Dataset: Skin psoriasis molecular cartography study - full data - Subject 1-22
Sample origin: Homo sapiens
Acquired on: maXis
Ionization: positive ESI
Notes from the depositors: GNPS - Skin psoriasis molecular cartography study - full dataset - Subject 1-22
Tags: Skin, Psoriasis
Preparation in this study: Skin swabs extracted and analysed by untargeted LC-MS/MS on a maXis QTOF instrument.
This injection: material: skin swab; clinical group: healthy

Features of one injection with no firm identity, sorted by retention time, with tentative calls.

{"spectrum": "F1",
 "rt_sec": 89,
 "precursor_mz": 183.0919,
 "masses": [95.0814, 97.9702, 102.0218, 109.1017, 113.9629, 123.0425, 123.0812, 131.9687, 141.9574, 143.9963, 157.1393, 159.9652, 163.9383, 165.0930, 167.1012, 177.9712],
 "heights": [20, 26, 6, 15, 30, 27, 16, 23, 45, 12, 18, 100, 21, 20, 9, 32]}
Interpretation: Likely inorganic or metal-containing ion. A better scan would help confirm this. (p = 0.67)

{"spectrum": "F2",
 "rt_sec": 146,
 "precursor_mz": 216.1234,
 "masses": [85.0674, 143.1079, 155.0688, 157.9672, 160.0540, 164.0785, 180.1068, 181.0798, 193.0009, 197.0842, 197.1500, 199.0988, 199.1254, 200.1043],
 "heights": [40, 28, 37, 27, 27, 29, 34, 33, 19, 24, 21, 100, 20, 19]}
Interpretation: Composition C10H18NO4+; not identified further. A better scan would help confirm this.

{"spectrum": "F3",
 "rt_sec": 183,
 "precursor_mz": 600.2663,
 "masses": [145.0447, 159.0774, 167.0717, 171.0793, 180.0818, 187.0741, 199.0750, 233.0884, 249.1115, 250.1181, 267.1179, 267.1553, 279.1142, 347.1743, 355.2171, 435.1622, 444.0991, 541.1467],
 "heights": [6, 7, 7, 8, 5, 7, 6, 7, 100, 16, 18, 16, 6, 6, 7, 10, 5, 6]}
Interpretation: [M+NH4]+ of C28H38O13; a weak lead is Lyoniresinol 9'-glucoside, COc1cc(C2c3c(cc(OC)c(O)c3OC)CC(CO)C2COC2OC(CO)C(O)C(O)C2O)cc(OC)c1O or something close to it. (p = 0.61).
Possible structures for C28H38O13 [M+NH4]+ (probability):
Lyoniresinol 9'-glucoside, COc1cc(C2c3c(cc(OC)c(O)c3OC)CC(CO)C2COC2OC(CO)C(O)C(O)C2O)cc(OC)c1O: 0.61
COc1cc(C2c3cc(OC)c(OC4OC(CO)C(O)C(O)C4O)c(OC)c3CC(CO)C2CO)cc(OC)c1O: 0.06
Lyoniresinol 9-glucoside, COc1cc(C2c3c(cc(OC)c(O)c3OC)CC(COC3OC(CO)C(O)C(O)C3O)C2CO)cc(OC)c1O: 0.05
something else: 0.28
Annotated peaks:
171.0793 C12H11O+
180.0818 C13H10N+
187.0741 C12H11O2+
199.0750 C13H11O2+
249.1115 C14H17O4+
250.1181 C14H18O4+•
267.1179 C21H15+
435.1622 C22H27O9+

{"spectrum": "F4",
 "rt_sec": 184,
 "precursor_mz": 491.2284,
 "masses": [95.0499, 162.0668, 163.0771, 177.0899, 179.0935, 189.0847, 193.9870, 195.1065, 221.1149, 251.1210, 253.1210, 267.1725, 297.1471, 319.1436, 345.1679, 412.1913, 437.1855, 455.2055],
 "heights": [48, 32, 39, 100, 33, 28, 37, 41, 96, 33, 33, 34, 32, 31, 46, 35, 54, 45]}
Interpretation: Neutral losses: 2 H2O to 455.2055, C6H10O4 to 345.1679. Small ions: 95.0499 C6H7O+. No confident formula. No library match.

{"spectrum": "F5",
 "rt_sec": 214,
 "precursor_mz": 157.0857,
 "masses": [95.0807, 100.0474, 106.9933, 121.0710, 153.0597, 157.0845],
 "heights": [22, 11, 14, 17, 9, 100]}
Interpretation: Tentative composition C8H13O3+. A better scan would help confirm this.

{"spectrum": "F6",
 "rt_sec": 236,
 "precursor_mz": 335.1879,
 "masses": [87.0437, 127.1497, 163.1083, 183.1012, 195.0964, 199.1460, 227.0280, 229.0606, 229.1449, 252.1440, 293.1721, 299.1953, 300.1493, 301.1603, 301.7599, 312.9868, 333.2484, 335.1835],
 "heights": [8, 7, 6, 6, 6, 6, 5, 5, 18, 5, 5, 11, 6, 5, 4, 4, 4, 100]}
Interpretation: Neutral losses: H2O + NH3 to 300.1493. Small ions: 87.0437 C4H7O2+. No confident formula. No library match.

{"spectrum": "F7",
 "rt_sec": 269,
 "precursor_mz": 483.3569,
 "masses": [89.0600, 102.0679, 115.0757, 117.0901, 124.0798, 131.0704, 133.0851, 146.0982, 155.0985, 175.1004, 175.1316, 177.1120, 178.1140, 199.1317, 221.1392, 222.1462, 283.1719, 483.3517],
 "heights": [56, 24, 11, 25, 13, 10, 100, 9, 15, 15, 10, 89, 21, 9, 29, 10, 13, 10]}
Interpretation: Small ions: 89.0600 C4H9O2+. Commonly read as 89.0600 (polyethylene glycol unit), though other structures fit. No confident formula. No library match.

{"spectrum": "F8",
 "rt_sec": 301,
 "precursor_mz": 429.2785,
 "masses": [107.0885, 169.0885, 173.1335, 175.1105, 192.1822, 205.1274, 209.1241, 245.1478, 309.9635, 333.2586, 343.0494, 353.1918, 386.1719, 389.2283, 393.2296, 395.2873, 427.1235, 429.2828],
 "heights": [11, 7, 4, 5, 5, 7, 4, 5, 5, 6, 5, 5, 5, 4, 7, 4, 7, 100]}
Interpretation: Small ions: 173.1335 C13H17+. No confident formula. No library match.

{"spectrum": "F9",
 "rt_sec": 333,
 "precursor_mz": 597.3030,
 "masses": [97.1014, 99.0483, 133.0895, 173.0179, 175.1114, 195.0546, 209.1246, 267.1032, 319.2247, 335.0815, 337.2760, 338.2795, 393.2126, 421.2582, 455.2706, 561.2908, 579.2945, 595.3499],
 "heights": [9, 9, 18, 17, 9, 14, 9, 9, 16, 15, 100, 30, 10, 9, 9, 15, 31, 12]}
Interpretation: Tentatively the lipid LPI 18:2 (C27H49O12P, [M+H]+). (p = 0.58).
Annotated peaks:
97.1014 C7H13+
175.1114 C12H15O+
267.1032 C17H15O3+
319.2247 C20H31O3+
337.2760 C21H37O3+
393.2126 C18H33O9+
421.2582 C24H37O6+
579.2945 C27H48O11P+ (H2O lost)

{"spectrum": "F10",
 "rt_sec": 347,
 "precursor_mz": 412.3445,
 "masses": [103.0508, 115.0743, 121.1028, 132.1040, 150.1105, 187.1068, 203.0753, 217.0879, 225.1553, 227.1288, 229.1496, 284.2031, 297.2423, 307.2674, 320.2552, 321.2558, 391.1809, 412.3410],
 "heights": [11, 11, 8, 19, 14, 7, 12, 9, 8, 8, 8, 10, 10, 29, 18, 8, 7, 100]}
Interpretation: No confident formula. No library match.

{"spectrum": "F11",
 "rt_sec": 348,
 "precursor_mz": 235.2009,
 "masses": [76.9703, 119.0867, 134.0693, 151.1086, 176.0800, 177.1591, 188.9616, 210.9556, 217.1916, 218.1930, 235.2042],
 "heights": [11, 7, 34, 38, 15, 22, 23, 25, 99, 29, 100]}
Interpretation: Neutral losses: H2O to 217.1916. Formula candidates: C11H27N2O3+ (51% of fragment height). Top candidate: [M+H]+ of C11H26N2O3. Under C11H27N2O3+: fragments: 217.1916 C11H25N2O2+, 177.1591 C8H21N2O2+, 151.1086 C5H15N2O3+. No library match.

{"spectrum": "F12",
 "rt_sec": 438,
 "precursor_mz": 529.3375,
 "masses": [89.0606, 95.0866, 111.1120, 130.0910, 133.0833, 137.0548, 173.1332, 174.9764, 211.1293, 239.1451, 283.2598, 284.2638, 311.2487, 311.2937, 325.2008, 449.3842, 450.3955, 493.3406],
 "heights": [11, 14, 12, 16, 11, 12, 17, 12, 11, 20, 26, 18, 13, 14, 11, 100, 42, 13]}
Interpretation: Small ions: 173.1332 C13H17+, 95.0866 C7H11+, 89.0606 C4H9O2+. No confident formula. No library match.

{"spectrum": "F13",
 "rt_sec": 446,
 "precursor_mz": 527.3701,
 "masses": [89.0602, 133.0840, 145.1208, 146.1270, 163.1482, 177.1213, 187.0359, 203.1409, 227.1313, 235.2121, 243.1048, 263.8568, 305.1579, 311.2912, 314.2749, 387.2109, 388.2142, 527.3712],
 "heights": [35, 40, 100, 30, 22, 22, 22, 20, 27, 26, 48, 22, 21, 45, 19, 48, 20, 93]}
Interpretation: Small ions: 163.1482 C12H19+, 89.0602 C4H9O2+. Commonly read as 89.0602 (polyethylene glycol unit), though other structures fit. No confident formula. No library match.

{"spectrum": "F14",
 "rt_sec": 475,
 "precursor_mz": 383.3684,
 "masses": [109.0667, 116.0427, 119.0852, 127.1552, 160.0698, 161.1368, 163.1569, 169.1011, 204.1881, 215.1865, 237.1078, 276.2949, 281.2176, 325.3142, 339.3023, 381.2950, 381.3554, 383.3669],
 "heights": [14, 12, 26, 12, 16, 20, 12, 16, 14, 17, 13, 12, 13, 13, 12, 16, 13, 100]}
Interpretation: Small ions: 169.1011 C13H13+, 119.0852 C9H11+. No confident formula. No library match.

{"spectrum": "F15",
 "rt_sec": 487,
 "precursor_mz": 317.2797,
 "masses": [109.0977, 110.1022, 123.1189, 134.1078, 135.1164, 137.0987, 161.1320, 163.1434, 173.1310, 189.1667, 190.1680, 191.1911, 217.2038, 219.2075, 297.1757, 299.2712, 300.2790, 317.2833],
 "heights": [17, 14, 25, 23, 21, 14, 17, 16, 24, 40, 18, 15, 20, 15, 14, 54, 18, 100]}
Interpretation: Small ions: 163.1434 C7H19N2O2+. No confident formula. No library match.

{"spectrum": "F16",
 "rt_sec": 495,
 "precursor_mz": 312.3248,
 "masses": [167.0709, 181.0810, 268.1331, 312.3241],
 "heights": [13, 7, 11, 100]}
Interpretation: Tentative composition C20H42NO+. A better scan would help confirm this.

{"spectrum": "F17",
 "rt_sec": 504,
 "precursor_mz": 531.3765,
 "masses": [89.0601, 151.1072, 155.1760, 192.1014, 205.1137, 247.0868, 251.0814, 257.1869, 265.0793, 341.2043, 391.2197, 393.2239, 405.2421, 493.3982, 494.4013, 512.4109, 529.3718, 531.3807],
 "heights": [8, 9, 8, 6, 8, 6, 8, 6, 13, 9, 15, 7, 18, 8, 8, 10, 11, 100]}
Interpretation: Small ions: 151.1072 C5H15N2O3+, 89.0601 C4H9O2+. Commonly read as 89.0601 (polyethylene glycol unit), though other structures fit. No confident formula. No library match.

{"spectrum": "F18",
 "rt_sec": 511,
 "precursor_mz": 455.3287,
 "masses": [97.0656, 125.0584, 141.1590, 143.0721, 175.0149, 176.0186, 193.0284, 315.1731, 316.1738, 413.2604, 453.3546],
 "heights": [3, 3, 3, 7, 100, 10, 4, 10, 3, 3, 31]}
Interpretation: Tentative composition C26H48O4P+. This ion alone may not settle the call. (p = 0.71).
Annotated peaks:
175.0149 C6H8O4P+
315.1731 C16H28O4P+

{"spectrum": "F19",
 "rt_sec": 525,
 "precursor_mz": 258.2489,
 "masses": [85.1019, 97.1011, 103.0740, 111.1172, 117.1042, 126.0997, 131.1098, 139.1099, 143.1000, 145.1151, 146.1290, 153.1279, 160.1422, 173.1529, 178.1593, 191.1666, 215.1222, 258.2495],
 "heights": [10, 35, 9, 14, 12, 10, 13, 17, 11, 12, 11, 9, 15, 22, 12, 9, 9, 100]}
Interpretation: No confident formula. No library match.
